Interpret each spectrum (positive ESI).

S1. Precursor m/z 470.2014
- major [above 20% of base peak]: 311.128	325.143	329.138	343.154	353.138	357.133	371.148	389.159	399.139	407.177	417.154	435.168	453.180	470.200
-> Composition C22H32NO10+; not identified further. RT = 4.9 min.
Peaks:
470.200: C22H32NO10+ precursor
417.154: C22H25O8+ (2 H2O + NH3 lost)
407.177: C17H29NO10+•
389.159: C21H25O7+ (CH7NO3 lost)
371.148: C21H23O6+ (CH9NO4 lost)
357.133: C20H21O6+ (C2H11NO4 lost)
353.138: C21H21O5+ (CH11NO5 lost)
343.154: C20H23O5+ (C2H9NO5 lost)
329.138: C19H21O5+ (C3H11NO5 lost)
325.143: C20H21O4+ (C2H11NO6 lost)
311.128: C19H19O4+ (C3H13NO6 lost)

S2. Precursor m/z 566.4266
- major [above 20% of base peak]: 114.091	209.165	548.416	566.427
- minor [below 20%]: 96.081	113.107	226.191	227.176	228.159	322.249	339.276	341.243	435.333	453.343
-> Tentatively O=C1CCCCCNC(=O)CCCCCNC(=O)CCCCCNC(=O)CCCCCNC(=O)CCCCCN1 (C30H55N5O5, [M+H]+). RT = 4.9 min.
Peaks:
566.427: C30H56N5O5+ precursor
548.416: C30H54N5O4+ (H2O lost)
453.343: C24H45N4O4+ (C6H11NO lost)
435.333: C24H43N4O3+ (C6H13NO2 lost)
341.243: C18H33N2O4+
339.276: C18H35N4O2+
322.249: C18H32N3O2+
228.159: C12H22NO3+
227.176: C12H23N2O2+
226.191: C12H24N3O+
209.165: C12H21N2O+
114.091: C6H12NO+
113.107: C6H13N2+
96.081: C6H10N+
Structure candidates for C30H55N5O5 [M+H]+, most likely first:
O=C1CCCCCNC(=O)CCCCCNC(=O)CCCCCNC(=O)CCCCCNC(=O)CCCCCN1: 0.58
none of these: 0.42

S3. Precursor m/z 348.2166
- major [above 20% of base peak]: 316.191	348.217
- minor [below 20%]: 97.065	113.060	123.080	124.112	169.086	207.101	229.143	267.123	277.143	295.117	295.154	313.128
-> C20H30NO4+; most likely C20H29NO4 as [M+H]+. No structure assigned. RT = 4.9 min.
Peaks:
348.217: C20H30NO4+ precursor
316.191: C19H26NO3+ (CH4O lost)
277.143: C16H21O4+ (C4H9N lost)
229.143: C12H21O4+ (C8H9N lost)
207.101: C12H15O3+ (C8H15NO lost)
169.086: C9H13O3+ (C11H17NO lost)
124.112: C8H14N+
113.060: C6H9O2+
97.065: C6H9O+

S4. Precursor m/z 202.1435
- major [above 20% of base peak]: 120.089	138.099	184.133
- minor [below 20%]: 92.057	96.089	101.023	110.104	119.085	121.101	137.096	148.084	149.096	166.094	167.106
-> Composition C10H20NO3+; not identified further. Some main peaks are unassigned, so the spectrum may be mixed. RT = 5.0 min

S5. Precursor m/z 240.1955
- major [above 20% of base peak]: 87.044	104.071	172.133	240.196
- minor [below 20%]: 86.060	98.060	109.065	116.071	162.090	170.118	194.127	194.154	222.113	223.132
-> C14H26NO2+; most likely C14H25NO2 as [M+H]+. No structure assigned. RT = 5.0 min.
Peaks:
240.196: C14H26NO2+ precursor
194.154: C12H20NO+ (C2H6O lost)
172.133: C9H18NO2+ (C5H8 lost)
170.118: C9H16NO2+ (C5H10 lost)
116.071: C5H10NO2+ (C9H16 lost)
109.065: C7H9O+ (C7H17NO lost)
104.071: C4H10NO2+ (C10H16 lost)
98.060: C5H8NO+ (C9H18O lost)
87.044: C4H7O2+ (C10H19N lost)
86.060: C4H8NO+ (C10H18O lost)
Structure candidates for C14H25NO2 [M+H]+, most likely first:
CC(C)=CCN(CC=C(C)C)CCCC(=O)O (in silico): 0.11
none of these: 0.89

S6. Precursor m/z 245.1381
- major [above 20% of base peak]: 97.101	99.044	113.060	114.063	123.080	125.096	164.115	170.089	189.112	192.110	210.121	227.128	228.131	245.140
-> Composition C12H21O5+; not identified further. This ion alone may not settle the call. Some main peaks are unassigned, so the spectrum may be mixed. RT = 5.0 min

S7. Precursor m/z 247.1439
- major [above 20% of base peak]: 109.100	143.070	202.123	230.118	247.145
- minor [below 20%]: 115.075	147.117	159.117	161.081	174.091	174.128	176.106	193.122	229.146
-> Ion formula probably C14H19N2O2+. RT = 5.0 min.
Peaks:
247.145: C14H19N2O2+ precursor
230.118: C14H16NO2+ (NH3 lost)
202.123: C13H16NO+ (CH3NO lost)
193.122: C12H17O2+ (C2H2N2 lost)
176.106: C11H14NO+ (C3H5NO lost)
174.128: C12H16N+ (C2H3NO2 lost)
174.091: C11H12NO+ (C3H7NO lost)
159.117: C12H15+ (C2H4N2O2 lost)
147.117: C11H15+ (C3H4N2O2 lost)
115.075: C6H11O2+ (C8H8N2 lost)

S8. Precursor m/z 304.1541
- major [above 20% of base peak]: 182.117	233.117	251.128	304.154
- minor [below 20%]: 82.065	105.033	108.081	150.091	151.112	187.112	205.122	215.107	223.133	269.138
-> Likely Cocaine, COC(=O)C1C(OC(=O)c2ccccc2)CC2CCC1N2C or a close isomer (C17H21NO4, [M+H]+). RT = 5.1 min.
Peaks:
304.154: C17H22NO4+ precursor
251.128: C14H19O4+ (C3H3N lost)
233.117: C14H17O3+ (C3H5NO lost)
223.133: C13H19O3+ (C4H3NO lost)
215.107: C14H15O2+ (C3H7NO2 lost)
205.122: C13H17O2+ (C4H5NO2 lost)
187.112: C13H15O+ (C4H7NO3 lost)
182.117: C10H16NO2+ (C7H6O2 lost)
151.112: C10H15O+ (C7H7NO3 lost)
150.091: C9H12NO+ (C8H10O3 lost)
105.033: C7H5O+ (C10H17NO3 lost)
82.065: C5H8N+
Structure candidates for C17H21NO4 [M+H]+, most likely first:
Cocaine, COC(=O)C1C(OC(=O)c2ccccc2)CC2CCC1N2C: 0.36
COC(=O)C1(OC(=O)c2ccccc2)CC2CCC(C1)N2C: 0.05
none of these: 0.59

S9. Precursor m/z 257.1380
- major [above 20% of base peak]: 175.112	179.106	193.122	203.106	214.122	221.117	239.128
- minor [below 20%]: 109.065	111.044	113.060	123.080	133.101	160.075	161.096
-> C13H21O5+; most likely C13H20O5 as [M+H]+. No structure assigned. RT = 5.1 min.
Peaks:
239.128: C13H19O4+ (H2O lost)
221.117: C13H17O3+ (2 H2O lost)
203.106: C13H15O2+ (3 H2O lost)
193.122: C12H17O2+ (CH2O2 + H2O lost)
179.106: C11H15O2+ (C2H6O3 lost)
175.112: C12H15O+ (CH6O4 lost)
161.096: C11H13O+ (C2H8O4 lost)
133.101: C10H13+ (C3H8O5 lost)
113.060: C6H9O2+ (C7H12O3 lost)
111.044: C6H7O2+ (C7H14O3 lost)
109.065: C7H9O+ (C6H12O4 lost)

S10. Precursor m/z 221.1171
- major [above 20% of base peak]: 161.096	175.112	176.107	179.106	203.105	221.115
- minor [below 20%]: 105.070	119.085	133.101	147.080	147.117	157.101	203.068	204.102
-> Losses from the precursor: C2H2O to 179.106, CH2O2 to 175.112, C2H4O2 to 161.096, C2H2O3 to 147.117. By mass alone: 157.101 C12H13+, 147.117 C11H15+, 133.101 C10H13+, 119.085 C9H11+, 105.070 C8H9+. No confident formula. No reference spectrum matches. RT = 5.1 min

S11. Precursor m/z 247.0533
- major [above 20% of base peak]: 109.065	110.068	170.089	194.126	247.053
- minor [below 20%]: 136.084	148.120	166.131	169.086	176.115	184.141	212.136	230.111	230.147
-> By mass alone: 109.065 C7H9O+. No confident formula. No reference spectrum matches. RT = 5.2 min

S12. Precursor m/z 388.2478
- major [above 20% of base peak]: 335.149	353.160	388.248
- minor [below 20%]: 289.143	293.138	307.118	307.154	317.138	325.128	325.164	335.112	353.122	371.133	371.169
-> No confident formula. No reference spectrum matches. RT = 5.2 min

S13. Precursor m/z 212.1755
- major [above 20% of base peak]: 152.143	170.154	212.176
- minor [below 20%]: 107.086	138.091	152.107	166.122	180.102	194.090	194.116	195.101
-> C11H22N3O+; most likely C11H21N3O as [M+H]+. No structure assigned. RT = 5.3 min.
Peaks:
212.176: C11H22N3O+ precursor
170.154: C10H20NO+ (CH2N2 lost)
166.122: C10H16NO+ (CH6N2 lost)
152.143: C10H18N+ (CH4N2O lost)
152.107: C9H14NO+ (C2H8N2 lost)

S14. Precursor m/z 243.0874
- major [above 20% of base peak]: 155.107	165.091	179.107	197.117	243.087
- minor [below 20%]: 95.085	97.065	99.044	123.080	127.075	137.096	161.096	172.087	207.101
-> By mass alone: 172.087 C10H10N3+, 165.091 C10H13O2+, 155.107 C9H15O2+, 137.096 C9H13O+, 127.075 C7H11O2+, 99.044 C5H7O2+, 97.065 C6H9O+, 95.085 C7H11+. No confident formula. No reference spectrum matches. RT = 5.3 min

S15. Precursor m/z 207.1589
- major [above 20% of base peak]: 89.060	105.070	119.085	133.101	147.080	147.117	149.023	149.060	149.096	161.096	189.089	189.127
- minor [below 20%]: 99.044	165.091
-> Ion formula probably C10H23O4+. This spectrum alone may not be enough to confirm it. Some main peaks are unassigned, so the spectrum may be mixed. RT = 5.3 min

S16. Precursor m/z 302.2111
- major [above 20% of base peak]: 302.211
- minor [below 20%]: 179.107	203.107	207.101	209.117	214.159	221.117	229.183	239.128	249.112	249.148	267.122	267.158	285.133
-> No confident formula. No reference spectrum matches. RT = 5.3 min

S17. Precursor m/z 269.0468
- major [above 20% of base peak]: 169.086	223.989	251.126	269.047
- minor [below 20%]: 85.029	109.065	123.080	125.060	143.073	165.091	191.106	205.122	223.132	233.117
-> Losses from the precursor: C2H7N to 223.989. By mass alone: 165.091 C10H13O2+, 125.060 C7H9O2+, 109.065 C7H9O+, 85.029 C4H5O2+. No confident formula. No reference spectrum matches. RT = 5.4 min

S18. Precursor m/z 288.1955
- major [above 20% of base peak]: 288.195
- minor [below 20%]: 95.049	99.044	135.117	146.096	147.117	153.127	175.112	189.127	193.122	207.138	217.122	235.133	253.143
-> Ion formula probably C18H26NO2+. RT = 5.4 min.
Peaks:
288.195: C18H26NO2+ precursor
217.122: C14H17O2+ (C4H9N lost)
207.138: C13H19O2+ (C5H7N lost)
193.122: C12H17O2+ (C6H9N lost)
189.127: C13H17O+ (C5H9NO lost)
175.112: C12H15O+ (C6H11NO lost)
153.127: C10H17O+ (C8H9NO lost)
147.117: C11H15+ (C7H11NO2 lost)
146.096: C10H12N+ (C8H14O2 lost)
135.117: C10H15+ (C8H11NO2 lost)
99.044: C5H7O2+ (C13H19N lost)
95.049: C6H7O+ (C12H19NO lost)

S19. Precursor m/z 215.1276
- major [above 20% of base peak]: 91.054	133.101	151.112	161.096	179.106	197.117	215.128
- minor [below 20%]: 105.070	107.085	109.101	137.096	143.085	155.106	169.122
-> Tentatively the lipid FA 11:2;O2 (C11H18O4, [M+H]+). RT = 5.4 min.
Peaks:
215.128: C11H19O4+ precursor
197.117: C11H17O3+ (H2O lost)
179.106: C11H15O2+ (2 H2O lost)
169.122: C10H17O2+ (CH2O2 lost)
161.096: C11H13O+ (3 H2O lost)
155.106: C9H15O2+ (C2H4O2 lost)
151.112: C10H15O+ (CH2O2 + H2O lost)
143.085: C11H11+ (H8O4 lost)
137.096: C9H13O+ (C2H6O3 lost)
133.101: C10H13+ (CH6O4 lost)
109.101: C8H13+ (C3H6O4 lost)
107.085: C8H11+ (C3H8O4 lost)
105.070: C8H9+ (C3H10O4 lost)
91.054: C7H7+ (C4H12O4 lost)

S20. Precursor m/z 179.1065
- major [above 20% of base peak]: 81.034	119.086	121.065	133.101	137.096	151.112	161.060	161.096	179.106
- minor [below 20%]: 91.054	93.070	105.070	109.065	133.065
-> Composition C11H15O2+; not identified further. May be an in-source fragment. RT = 5.5 min.
Peaks:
179.106: C11H15O2+ precursor
161.096: C11H13O+ (H2O lost)
151.112: C10H15O+ (CO lost)
137.096: C9H13O+ (C2H2O lost)
133.101: C10H13+ (CH2O2 lost)
133.065: C9H9O+ (C2H6O lost)
121.065: C8H9O+ (C3H6O lost)
119.086: C9H11+ (C2H4O2 lost)
109.065: C7H9O+ (C4H6O lost)
105.070: C8H9+ (C3H6O2 lost)
93.070: C7H9+ (C4H6O2 lost)
91.054: C7H7+ (C4H8O2 lost)
81.034: C5H5O+ (C6H10O lost)

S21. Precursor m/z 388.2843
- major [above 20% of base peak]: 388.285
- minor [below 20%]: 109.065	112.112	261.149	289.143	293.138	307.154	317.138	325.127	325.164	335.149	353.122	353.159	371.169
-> By mass alone: 112.112 C7H14N+, 109.065 C7H9O+. No confident formula. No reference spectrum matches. RT = 5.5 min

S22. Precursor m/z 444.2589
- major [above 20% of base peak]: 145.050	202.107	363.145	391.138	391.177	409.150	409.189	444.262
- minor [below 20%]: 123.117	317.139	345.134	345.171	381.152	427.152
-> By mass alone: 145.050 C6H9O4+, 123.117 C9H15+. No confident formula. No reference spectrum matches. RT = 5.5 min

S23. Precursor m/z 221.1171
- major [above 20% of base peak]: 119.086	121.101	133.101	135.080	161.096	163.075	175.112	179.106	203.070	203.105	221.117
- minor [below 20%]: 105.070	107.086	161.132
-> Composition C13H17O3+; not identified further. RT = 5.6 min.
Peaks:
221.117: C13H17O3+ precursor
179.106: C11H15O2+ (C2H2O lost)
175.112: C12H15O+ (CH2O2 lost)
163.075: C10H11O2+ (C3H6O lost)
161.096: C11H13O+ (C2H4O2 lost)
135.080: C9H11O+ (C4H6O2 lost)
133.101: C10H13+ (C3H4O3 lost)
119.086: C9H11+ (C4H6O3 lost)
107.086: C8H11+ (C5H6O3 lost)
105.070: C8H9+ (C5H8O3 lost)

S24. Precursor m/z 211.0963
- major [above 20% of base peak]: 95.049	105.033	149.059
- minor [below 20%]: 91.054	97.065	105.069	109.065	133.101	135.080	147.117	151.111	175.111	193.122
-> Tentatively 2-(2-Hydroxyethoxy)ethyl benzoate, O=C(OCCOCCO)c1ccccc1 (C11H14O4, [M+H]+). Likely class: Benzene and substituted derivatives. RT = 5.7 min.
Peaks:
149.059: C9H9O2+ (C2H6O2 lost)
105.033: C7H5O+ (C4H10O3 lost)
95.049: C6H7O+ (C5H8O3 lost)
Structure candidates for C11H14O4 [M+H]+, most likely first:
2-(2-Hydroxyethoxy)ethyl benzoate, O=C(OCCOCCO)c1ccccc1: 0.55
none of these: 0.45

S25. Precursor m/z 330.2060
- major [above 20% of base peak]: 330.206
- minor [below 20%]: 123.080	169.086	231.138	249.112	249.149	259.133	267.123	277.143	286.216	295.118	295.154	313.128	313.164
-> Losses from the precursor: CO2 to 286.216. By mass alone: 169.086 C9H13O3+. No confident formula. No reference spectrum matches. RT = 5.7 min

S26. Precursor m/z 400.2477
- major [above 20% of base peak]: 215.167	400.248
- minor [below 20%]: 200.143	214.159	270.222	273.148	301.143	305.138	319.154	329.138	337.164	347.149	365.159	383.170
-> Ion formula probably C24H34NO4+. RT = 5.7 min.
Peaks:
400.248: C24H34NO4+ precursor
301.143: C18H21O4+ (C6H13N lost)
273.148: C17H21O3+ (C7H13NO lost)
270.222: C19H28N+ (C5H6O4 lost)
215.167: C15H21N+•
214.159: C15H20N+ (C9H14O4 lost)
200.143: C14H18N+

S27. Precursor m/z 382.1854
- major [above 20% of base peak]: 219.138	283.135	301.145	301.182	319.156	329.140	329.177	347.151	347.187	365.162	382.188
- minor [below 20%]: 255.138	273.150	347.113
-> Composition C19H28NO7+; not identified further. This ion alone may not settle the call. RT = 5.8 min

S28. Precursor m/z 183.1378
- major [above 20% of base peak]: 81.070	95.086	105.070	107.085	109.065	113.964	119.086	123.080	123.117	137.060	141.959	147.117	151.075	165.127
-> C11H19O2+; most likely C11H18O2 as [M+H]+. No structure assigned. RT = 5.9 min.
Peaks:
165.127: C11H17O+ (H2O lost)
147.117: C11H15+ (2 H2O lost)
123.117: C9H15+ (C2H4O2 lost)
119.086: C9H11+ (C2H8O2 lost)
109.065: C7H9O+ (C4H10O lost)
107.085: C8H11+ (C3H8O2 lost)
105.070: C8H9+ (C3H10O2 lost)
95.086: C7H11+ (C4H8O2 lost)
81.070: C6H9+ (C5H10O2 lost)

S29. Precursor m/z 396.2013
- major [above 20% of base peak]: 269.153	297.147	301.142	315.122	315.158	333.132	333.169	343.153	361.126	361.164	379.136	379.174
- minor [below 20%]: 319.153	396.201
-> C20H30NO7+; most likely C20H26O7 as [M+NH4]+. No structure assigned. RT = 5.9 min

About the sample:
Source given for the study: environmental samples
Instrument: Q Exactive
Study design: An inter-laboratory comparison of LC-MS/MS analysis of a surface dissolved organic matter (DOM) sample from a pier seawater collection, extracted by solid phase extraction. The runs compare different sample amounts or elution preparations of the same DOM extract.
Setting: pier surface seawater
Extract: solid phase extraction (PPL)
Material: surface seawater dissolved organic matter
Project: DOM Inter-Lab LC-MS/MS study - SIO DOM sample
Tags: DOM, LC-MS/MS, Inter-Lab comparison
Accession: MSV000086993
